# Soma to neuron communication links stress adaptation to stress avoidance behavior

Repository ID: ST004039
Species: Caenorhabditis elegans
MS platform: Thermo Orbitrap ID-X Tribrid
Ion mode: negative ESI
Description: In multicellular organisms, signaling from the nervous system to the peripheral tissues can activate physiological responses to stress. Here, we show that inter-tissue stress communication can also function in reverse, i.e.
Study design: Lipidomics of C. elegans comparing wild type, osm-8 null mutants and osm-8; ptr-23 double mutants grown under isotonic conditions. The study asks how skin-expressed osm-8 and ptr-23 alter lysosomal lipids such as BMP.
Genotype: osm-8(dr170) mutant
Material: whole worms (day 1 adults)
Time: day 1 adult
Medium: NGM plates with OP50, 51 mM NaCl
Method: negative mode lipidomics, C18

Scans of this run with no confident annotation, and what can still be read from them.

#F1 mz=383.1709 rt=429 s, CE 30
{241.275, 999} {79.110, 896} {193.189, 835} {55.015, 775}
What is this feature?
Ion formula probably C19H27O8-. This ion alone may not settle the call. The spectrum may be mixed.

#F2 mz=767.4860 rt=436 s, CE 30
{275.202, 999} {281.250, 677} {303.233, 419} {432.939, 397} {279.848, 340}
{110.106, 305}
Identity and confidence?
Ion C42H72O10P-, likely [M-H]- of C42H73O10P; structure open.

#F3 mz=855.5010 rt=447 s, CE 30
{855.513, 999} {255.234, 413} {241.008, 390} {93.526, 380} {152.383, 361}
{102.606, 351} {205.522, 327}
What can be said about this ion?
Ion formula C45H76O13P-; adduct and structure open. This scan alone may not settle the call. Much of the strong signal is not assigned to this ion.

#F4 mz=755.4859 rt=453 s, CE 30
{277.217, 999}[C18H29O2-] {755.492, 384}[C41H72O10P- precursor] {151.127, 274} {522.190, 271} {269.252, 254}
{82.935, 241}
Identity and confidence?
Ion formula probably C41H72O10P-.

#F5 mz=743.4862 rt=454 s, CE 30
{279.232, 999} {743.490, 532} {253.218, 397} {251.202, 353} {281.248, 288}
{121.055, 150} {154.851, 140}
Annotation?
Ion formula C40H72O10P-; adduct and structure open.

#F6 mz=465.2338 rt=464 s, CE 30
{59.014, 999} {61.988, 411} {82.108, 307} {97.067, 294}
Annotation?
Ion formula probably C21H37O11-. This ion alone may not settle the call. The spectrum may be mixed.

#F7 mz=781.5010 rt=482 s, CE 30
{303.233, 999}[C20H31O2-] {781.512, 317} {267.234, 278}[C17H31O2-] {166.208, 226} {158.120, 190}
Identity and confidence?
Ion formula probably C43H74O10P-.

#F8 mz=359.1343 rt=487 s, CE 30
{59.014, 999}[C2H3O2-] {306.341, 144} {130.960, 142} {170.937, 141} {87.009, 137}[C3H3O3-]
{159.989, 135} {57.035, 129}[C3H5O-] {120.069, 120}
What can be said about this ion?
Ion formula probably C16H23O9-. This ion alone may not settle the call. (p = 0.88) The spectrum may be mixed.

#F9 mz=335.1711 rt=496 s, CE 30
{59.014, 999}[C2H3O2-] {275.150, 725}[C13H23O6- (loss of C2H4O2)] {59.135, 508} {253.096, 486} {51.676, 485}
Identity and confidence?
Ion formula probably C15H27O8-. (p = 0.90)

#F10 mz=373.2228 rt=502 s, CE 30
{59.014, 999}[C2H3O2-] {127.001, 207} {357.957, 153} {110.007, 130} {154.052, 121}
Which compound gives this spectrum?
Ion formula C19H33O7-; adduct and structure open. This scan alone may not settle the call. (p = 0.94) The spectrum may be mixed.

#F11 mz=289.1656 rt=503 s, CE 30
{59.014, 999}[C2H3O2-] {95.051, 107}[C6H7O-] {67.898, 98} {165.828, 88} {228.973, 86}
Which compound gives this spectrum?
Ion formula probably C14H25O6-. (p = 0.89) The spectrum may be mixed.

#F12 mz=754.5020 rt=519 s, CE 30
{279.233, 999}[C18H31O2-] {267.233, 461}[C17H31O2-] {280.237, 64} {152.996, 54}[C3H6O5P-] {281.248, 37}
{267.266, 34} {403.226, 33} {265.218, 30} {279.194, 30} {171.007, 25}
Identity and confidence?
Ion formula probably C41H73NO9P-. (p = 0.57)

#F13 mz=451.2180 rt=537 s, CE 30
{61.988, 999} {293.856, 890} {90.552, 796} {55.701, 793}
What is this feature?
Ion formula probably C20H35O11-. This ion alone may not settle the call. Much of the strong signal is not assigned to this ion.

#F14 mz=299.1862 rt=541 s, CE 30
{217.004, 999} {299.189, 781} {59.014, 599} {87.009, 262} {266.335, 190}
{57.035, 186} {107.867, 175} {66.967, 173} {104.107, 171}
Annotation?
Unknown. The spectrum may be mixed.

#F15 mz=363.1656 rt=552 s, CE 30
{59.014, 999}[C2H3O2-] {99.045, 360}[C5H7O2-] {122.097, 229} {95.108, 227} {297.102, 227}
What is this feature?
Ion formula probably C16H27O9-. (p = 0.76) The spectrum may be mixed.

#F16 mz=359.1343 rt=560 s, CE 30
{59.014, 999}[C2H3O2-] {87.009, 166}[C3H3O3-] {188.991, 141} {63.036, 118}
Best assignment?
Ion formula probably C16H23O9-. (p = 0.72) The spectrum may be mixed.

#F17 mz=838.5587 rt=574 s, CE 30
{301.217, 999}[C20H29O2-] {255.232, 506} {764.515, 165}
Identity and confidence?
Ion formula C46H81NO10P-; adduct and structure open. Likely class: Glycerophospholipids. (p = 0.99)

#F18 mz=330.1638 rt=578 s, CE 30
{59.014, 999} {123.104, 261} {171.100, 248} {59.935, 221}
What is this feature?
Ion formula probably C16H25O7-. What was isolated is the M+1 isotope of that ion. (p = 0.89) The spectrum may be mixed.

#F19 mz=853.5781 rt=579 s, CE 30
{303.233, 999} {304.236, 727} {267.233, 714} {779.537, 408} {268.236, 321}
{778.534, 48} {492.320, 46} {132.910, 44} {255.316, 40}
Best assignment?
Ion C47H83NO10P-, likely [M+CH3COO]- of C45H80NO8P; structure open. Likely class: Glycerophospholipids. What was isolated is the M+1 isotope of that ion. (p = 0.87)

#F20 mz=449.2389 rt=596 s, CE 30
{87.009, 999}[C3H3O3-] {59.014, 958}[C2H3O2-] {109.435, 809} {74.051, 757}
What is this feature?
Ion formula probably C21H37O10-. This ion alone may not settle the call. (p = 0.79) The spectrum may be mixed.

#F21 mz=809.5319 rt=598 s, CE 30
{303.233, 999}[C20H31O2-] {809.533, 410}[C45H78O10P- precursor] {295.264, 287}[C19H35O2-] {792.938, 168} {641.166, 149}
{345.347, 134}
What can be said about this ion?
Ion formula probably C45H78O10P-.

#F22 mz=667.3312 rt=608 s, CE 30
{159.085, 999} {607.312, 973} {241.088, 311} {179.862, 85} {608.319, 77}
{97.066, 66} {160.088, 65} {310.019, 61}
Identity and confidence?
Mass differences fit C2H4O2 to 607.312.

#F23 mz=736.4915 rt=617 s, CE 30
{301.218, 999} {255.233, 652}[C16H31O2-] {698.258, 136} {95.618, 130}
Which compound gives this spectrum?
Ion C41H71NO8P-, likely [M-H]- of C41H72NO8P; structure open. Likely class: Glycerophospholipids. (p = 0.99)

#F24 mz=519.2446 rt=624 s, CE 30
{59.014, 999}[C2H3O2-] {97.066, 417}[C6H9O-] {239.098, 370} {214.116, 332} {90.064, 330}
Identity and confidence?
Ion formula probably C24H39O12-. This ion alone may not settle the call. (p = 0.69) The spectrum may be mixed.

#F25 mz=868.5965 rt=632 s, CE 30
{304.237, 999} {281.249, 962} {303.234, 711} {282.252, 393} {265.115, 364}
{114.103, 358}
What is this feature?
Ion formula probably C48H85NO10P-. What was isolated is the M+2 isotope of that ion. (p = 0.84)

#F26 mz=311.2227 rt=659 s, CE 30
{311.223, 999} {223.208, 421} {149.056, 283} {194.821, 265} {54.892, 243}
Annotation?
Ion formula C18H31O4-; adduct and structure open. This scan alone may not settle the call. The spectrum may be mixed.

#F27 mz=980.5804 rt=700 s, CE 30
{141.017, 999}[C4H4F3O2-] {128.805, 87}
Identity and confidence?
Ion formula probably C50H86F3NO12P-. This ion alone may not settle the call. (p = 0.59)

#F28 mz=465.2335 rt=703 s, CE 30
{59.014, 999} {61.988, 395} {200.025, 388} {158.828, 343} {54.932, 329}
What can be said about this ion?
Ion formula probably C21H37O11-. The spectrum may be mixed.

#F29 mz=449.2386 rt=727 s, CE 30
{59.014, 999}[C2H3O2-] {87.009, 600}[C3H3O3-] {59.912, 498} {51.065, 487} {57.035, 480}[C3H5O-]
{328.337, 449} {112.871, 435}
Which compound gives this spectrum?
Ion formula probably C21H37O10-. This ion alone may not settle the call. (p = 0.84) The spectrum may be mixed.

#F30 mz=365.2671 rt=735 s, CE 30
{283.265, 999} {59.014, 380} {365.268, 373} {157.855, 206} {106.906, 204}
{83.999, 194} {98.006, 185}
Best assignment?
Candidate ion formulas, none certain: C20H36F3O2-, score 0.09.

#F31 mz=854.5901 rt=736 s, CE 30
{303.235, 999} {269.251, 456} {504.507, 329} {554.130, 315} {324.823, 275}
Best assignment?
Ion formula probably C47H85NO10P-.

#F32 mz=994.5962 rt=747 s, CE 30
{141.017, 999}[C4H4F3O2-] {162.900, 76} {718.738, 75} {366.779, 65}
Identity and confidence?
Ion formula probably C51H88F3NO12P-. This ion alone may not settle the call. (p = 0.60)

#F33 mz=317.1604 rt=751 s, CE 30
{59.014, 999}[C2H3O2-] {99.045, 640}[C5H7O2-] {317.161, 477}[C15H25O7- precursor] {87.009, 316}[C3H3O3-] {57.035, 255}[C3H5O-]
{113.061, 201}[C6H9O2-] {95.050, 187}[C6H7O-] {257.106, 181} {132.855, 151} {108.905, 150}
What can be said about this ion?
Ion formula probably C15H25O7-. (p = 0.69)

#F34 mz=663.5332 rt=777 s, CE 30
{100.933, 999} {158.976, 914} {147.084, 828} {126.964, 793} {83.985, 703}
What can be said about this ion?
Likely inorganic or metal-containing ion. (p = 0.65)
